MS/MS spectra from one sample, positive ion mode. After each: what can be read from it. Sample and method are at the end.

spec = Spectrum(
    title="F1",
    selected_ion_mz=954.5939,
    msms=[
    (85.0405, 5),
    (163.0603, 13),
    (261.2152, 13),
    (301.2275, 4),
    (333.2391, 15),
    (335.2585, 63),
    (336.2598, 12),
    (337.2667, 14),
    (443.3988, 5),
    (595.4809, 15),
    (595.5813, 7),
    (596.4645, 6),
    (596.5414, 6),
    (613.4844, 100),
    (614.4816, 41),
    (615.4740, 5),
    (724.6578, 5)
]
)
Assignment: Tentatively the lipid PI 42:7 (C51H85O13P, [M+NH4]+). A better scan would help confirm this. Observed at 1408 s.
Fragment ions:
- m/z 615.4740 C35H68O6P+
- m/z 596.5414 C40H70NO2+
- m/z 595.5813 C42H75O+
- m/z 335.2585 C21H35O3+
- m/z 333.2391 C21H33O3+
- m/z 163.0603 C6H11O5+

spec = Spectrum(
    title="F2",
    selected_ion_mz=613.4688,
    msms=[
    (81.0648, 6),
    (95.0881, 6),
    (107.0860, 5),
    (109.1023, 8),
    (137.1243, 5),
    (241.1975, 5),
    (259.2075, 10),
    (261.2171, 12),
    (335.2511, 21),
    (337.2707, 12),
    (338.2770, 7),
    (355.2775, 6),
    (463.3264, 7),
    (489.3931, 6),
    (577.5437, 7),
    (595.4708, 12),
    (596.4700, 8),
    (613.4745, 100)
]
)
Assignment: Tentative composition C35H65O8+. A better scan would help confirm this. Observed at 1410 s.

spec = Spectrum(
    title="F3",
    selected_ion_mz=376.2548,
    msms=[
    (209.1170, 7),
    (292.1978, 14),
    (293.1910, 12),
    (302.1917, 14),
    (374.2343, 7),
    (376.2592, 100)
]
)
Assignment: Tentative composition C21H34N3O3+. A better scan would help confirm this. Observed at 1433 s.

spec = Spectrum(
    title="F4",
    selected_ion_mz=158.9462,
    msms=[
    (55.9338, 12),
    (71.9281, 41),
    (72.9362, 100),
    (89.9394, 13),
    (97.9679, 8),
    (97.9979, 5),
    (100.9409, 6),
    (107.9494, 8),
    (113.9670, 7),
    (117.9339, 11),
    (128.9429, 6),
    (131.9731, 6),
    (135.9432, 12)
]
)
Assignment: Reads as inorganic or metal-containing ion. Observed at 1659 s.

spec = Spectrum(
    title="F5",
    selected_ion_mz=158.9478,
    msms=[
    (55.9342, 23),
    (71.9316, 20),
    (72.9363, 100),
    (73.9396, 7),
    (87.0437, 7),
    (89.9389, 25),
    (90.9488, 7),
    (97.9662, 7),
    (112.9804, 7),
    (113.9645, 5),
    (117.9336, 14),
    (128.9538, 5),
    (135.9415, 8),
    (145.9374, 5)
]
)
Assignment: Reads as inorganic or metal-containing ion. Observed at 1661 s.

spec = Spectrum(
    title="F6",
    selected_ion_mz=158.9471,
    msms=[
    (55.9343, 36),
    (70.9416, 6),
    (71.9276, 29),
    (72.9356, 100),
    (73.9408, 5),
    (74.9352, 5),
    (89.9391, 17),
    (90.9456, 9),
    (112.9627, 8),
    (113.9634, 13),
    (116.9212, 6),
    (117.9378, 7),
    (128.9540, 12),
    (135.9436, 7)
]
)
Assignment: Reads as inorganic or metal-containing ion. Observed at 1662 s.

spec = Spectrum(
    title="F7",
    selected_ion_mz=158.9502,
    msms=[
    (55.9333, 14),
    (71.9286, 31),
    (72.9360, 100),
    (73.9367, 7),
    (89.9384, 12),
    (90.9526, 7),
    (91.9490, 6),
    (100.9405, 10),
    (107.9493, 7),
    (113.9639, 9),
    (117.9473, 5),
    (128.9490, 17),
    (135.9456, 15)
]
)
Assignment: Reads as inorganic or metal-containing ion. Observed at 1663 s.

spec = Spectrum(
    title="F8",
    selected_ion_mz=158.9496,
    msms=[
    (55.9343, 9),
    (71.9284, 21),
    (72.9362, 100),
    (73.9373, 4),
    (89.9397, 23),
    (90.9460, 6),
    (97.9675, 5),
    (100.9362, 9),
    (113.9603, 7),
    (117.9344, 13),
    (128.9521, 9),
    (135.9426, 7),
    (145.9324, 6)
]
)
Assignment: Reads as inorganic or metal-containing ion. Observed at 1664 s.

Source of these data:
Organism: Eremophila clarkei
Acquired on: micrOTOF-Q II
This injection: phylogenetic clade: h12; setting: eremean; material: leaf extract
Data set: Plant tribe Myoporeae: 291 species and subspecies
